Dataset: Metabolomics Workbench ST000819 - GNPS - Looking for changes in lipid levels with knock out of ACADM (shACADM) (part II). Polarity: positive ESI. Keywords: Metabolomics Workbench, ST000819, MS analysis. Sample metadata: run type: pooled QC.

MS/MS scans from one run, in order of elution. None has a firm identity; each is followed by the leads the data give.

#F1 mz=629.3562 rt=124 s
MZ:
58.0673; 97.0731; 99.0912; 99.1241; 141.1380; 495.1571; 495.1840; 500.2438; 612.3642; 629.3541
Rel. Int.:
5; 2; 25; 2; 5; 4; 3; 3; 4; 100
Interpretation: Fragments with one fitting formula: 141.1380 C8H17N2+, 99.0912 C5H11N2+.

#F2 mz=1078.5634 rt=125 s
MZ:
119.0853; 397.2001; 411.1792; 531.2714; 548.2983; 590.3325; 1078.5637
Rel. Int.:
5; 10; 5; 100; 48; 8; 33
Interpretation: Best ion formula, uncertain: C66H80NO12+. This ion alone may not settle the call. Some main peaks are unassigned, so the spectrum may be mixed.

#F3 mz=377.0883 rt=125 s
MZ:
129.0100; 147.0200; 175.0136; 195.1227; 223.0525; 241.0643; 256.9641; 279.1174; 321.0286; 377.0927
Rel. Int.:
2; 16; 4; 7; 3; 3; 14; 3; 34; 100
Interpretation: Probably not a sample metabolite as such: iron adduct ion, FeC17H23NO5+.

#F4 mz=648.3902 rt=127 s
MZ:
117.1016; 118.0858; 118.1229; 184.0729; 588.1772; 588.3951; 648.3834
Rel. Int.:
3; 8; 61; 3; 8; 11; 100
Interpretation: Fragments with one fitting formula: 118.1229 C6H16NO+, 118.0858 C5H12NO2+.

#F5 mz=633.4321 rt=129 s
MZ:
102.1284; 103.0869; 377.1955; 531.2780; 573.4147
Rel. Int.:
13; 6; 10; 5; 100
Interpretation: Neutral losses: C2H4O2 to 573.4147. Fragments with one fitting formula: 103.0869 C4H11N2O+, 102.1284 C6H16N+.

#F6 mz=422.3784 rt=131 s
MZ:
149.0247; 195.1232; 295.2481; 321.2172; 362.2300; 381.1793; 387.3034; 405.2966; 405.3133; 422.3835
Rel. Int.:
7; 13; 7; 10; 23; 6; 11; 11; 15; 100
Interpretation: Not annotated.

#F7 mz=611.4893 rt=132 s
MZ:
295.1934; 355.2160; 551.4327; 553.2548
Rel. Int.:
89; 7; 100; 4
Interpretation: Formula candidates: C35H68N2O4P+, score 0.81. If right, neutral C35H67N2O4P, [M+H]+. Assuming C35H68N2O4P+: assigned ions: 551.4327 C32H60N2O3P+, 355.2160 C18H32N2O3P+.

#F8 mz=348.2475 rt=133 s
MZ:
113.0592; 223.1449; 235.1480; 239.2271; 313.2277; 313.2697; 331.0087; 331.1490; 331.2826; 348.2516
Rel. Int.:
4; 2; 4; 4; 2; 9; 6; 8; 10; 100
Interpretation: Best ion formula, uncertain: C19H35NNaO3+. This ion alone may not settle the call.

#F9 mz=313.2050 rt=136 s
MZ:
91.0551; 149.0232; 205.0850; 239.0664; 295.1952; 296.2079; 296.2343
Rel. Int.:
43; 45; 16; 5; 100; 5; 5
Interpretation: Neutral losses: H2O to 295.1952. Fragments with one fitting formula: 91.0551 C7H7+. Often a marker: 91.0551 (benzyl or tropylium); isomers are possible.

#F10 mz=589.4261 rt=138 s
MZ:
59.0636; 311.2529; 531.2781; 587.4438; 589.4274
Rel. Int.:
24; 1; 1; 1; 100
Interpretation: Composition C30H62NaO9+; not identified further. This ion alone may not settle the call.

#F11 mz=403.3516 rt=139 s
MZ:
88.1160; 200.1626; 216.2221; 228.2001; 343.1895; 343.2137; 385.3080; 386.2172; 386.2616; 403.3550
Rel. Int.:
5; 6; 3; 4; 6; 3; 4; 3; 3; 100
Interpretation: No annotation.

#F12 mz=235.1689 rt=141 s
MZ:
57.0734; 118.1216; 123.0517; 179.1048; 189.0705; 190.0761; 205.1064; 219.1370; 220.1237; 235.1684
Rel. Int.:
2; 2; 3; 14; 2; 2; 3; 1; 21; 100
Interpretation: Composition C15H23O2+; not identified further.

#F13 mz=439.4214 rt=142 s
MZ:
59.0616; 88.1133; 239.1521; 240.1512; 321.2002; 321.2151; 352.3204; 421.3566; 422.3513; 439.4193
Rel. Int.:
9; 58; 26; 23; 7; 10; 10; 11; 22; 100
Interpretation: Fragments with one fitting formula: 88.1133 C5H14N+, 59.0616 C2H7N2+.

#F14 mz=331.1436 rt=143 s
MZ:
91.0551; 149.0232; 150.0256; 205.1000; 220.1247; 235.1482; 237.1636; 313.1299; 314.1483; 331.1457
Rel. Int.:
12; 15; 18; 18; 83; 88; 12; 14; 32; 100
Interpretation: Fragments with one fitting formula: 91.0551 C7H7+.

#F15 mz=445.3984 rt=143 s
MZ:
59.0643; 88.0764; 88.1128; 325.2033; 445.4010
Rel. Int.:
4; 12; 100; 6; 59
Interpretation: Formula candidates: C25H53N2O4+, score 0.49. Fragments with one fitting formula: 88.1128 C5H14N+, 88.0764 C4H10NO+.

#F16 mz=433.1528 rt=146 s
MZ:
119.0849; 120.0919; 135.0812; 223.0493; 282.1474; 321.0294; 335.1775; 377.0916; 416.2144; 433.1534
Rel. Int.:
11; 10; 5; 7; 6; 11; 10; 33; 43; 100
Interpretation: Neutral losses: C4H8 to 377.0916, H3PO4 to 335.1775. Fragments with one fitting formula: 135.0812 C9H11O+.

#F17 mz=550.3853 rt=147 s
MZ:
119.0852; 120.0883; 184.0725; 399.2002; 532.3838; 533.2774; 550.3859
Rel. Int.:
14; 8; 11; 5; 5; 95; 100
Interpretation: Composition C28H57NO7P+; not identified further.

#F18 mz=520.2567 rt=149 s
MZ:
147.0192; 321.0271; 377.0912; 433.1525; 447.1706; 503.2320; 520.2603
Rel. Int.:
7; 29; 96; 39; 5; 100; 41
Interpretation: Formula candidates: C33H34N3O3+, score 0.20. Neutral losses: NH3 to 503.2320.

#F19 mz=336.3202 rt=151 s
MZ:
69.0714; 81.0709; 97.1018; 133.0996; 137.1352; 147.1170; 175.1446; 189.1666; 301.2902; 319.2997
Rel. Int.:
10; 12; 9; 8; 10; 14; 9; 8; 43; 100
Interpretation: Fragments with one fitting formula: 97.1018 C7H13+, 81.0709 C6H9+.

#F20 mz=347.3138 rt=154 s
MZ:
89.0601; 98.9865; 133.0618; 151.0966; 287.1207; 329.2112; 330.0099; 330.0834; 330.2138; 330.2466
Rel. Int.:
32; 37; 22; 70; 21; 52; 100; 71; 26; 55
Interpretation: Composition C20H43O4+; not identified further. A better scan would help confirm this.

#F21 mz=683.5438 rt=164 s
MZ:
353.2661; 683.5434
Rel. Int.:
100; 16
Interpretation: Best ion formula, uncertain: C38H76NaO8+.

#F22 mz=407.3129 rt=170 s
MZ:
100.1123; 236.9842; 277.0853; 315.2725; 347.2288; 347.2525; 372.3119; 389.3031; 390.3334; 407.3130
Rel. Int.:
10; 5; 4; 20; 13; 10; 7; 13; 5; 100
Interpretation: Neutral losses: H2O to 389.3031. Fragments with one fitting formula: 100.1123 C6H14N+.

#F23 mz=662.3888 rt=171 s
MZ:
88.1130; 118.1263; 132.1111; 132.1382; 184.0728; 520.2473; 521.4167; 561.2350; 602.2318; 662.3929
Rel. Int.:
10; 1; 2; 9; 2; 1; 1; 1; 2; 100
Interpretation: Fragments with one fitting formula: 132.1382 C7H18NO+, 88.1130 C5H14N+.

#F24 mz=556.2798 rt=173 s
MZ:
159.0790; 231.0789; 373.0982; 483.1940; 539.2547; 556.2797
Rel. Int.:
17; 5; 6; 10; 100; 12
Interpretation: Formula candidates: C33H38N3O5+, score 0.38; C30H39FN3O6+, score 0.15. Neutral losses: NH3 to 539.2547.

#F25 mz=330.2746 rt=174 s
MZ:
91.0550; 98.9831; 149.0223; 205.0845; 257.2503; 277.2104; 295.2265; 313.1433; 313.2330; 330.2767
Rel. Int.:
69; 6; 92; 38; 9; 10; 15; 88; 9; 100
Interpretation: Best ion formula, uncertain: C20H37NNaO+. This ion alone may not settle the call.

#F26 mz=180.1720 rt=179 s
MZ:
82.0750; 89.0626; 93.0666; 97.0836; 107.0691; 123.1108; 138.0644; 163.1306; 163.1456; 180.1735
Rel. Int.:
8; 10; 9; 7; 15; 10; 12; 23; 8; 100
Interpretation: Neutral losses: NH3 to 163.1456.

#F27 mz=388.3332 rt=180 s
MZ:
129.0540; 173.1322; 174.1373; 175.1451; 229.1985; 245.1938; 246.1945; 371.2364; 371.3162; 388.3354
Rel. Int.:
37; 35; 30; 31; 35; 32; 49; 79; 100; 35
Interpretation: Fragments with one fitting formula: 173.1322 C13H17+.

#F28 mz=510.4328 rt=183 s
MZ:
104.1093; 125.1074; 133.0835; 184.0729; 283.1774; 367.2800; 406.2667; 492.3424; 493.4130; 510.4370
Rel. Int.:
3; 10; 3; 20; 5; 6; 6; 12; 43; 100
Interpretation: Fragments with one fitting formula: 125.1074 C7H13N2+.

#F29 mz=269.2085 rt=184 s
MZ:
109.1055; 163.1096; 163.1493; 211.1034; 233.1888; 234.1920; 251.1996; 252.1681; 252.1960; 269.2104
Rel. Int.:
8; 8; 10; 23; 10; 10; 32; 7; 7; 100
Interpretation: Neutral losses: 2 H2O to 233.1888.

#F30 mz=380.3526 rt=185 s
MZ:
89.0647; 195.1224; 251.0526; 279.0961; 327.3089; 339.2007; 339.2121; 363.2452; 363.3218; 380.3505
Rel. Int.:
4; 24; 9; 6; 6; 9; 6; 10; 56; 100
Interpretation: Best ion formula, uncertain: C24H46NO2+.

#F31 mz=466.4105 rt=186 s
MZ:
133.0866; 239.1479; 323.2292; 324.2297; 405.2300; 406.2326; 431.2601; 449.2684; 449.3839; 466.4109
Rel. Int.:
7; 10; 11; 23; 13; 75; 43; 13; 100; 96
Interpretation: Tentatively CCCCCCCCCCCCCCCOCCOCCOCCOCCOCCO or a related isomer (C25H52O6, [M+NH4]+).

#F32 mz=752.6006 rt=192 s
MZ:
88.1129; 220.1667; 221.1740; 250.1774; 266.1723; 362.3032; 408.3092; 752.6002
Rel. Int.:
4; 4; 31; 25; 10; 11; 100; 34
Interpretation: Formula candidates: C44H82NO8+, score 0.54; C42H83NNaO8+, score 0.19. If right, neutral C44H81NO8, [M+H]+. Assuming C44H82NO8+: fragments: 408.3092 C24H42NO4+, 362.3032 C23H40NO2+, 221.1740 C11H25O4+, 88.1129 C5H14N+.

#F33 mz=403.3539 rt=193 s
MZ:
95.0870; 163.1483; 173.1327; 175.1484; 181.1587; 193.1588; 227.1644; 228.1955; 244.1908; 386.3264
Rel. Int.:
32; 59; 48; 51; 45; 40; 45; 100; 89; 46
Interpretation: Formula candidates: C22H47N2O4+, score 0.79. Assuming C22H47N2O4+: main product ions: 386.3264 C22H44NO4+, 244.1908 C13H26NO3+, 228.1955 C13H26NO2+, 193.1588 C13H21O+, 181.1587 C12H21O+, 175.1484 C13H19+, 173.1327 C13H17+, 163.1483 C12H19+. Neutral losses: NH3 to 386.3264.

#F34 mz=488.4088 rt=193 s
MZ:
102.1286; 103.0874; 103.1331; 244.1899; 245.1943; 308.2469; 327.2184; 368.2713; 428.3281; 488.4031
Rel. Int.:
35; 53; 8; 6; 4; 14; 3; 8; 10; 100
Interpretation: Fragments with one fitting formula: 103.0874 C4H11N2O+, 102.1286 C6H16N+.
